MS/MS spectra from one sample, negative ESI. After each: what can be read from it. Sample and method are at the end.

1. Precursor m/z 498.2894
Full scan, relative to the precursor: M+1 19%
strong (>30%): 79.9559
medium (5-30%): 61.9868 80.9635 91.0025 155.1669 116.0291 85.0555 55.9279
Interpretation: Composition C26H44NO6S-; not identified further. Retention time: 5.4 min. Collision energy 60.

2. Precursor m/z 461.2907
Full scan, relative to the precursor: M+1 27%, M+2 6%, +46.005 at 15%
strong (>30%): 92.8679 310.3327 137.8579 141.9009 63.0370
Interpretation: Best ion formula, uncertain: C27H41O6-. Some main peaks are unassigned, so the spectrum may be mixed. Retention time: 5.3 min. Collision energy 60.

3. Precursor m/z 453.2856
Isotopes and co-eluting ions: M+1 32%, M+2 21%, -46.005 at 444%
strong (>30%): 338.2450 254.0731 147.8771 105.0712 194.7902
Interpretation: Best ion formula, uncertain: C25H41O7-. Some main peaks are unassigned, so the spectrum may be mixed. Retention time: 5.3 min. Collision energy 60.

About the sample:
Sample origin: Rattus norvegicus
Instrument: Thermo Q Exactive Orbitrap
Sample: treatment: Rhododendron molle extract; time: 2 weeks; material: feces; dose: 0.315 g/kg body weight; health: CCl4-induced liver fibrosis; concentration: 0.315g/kg (body weight)
Data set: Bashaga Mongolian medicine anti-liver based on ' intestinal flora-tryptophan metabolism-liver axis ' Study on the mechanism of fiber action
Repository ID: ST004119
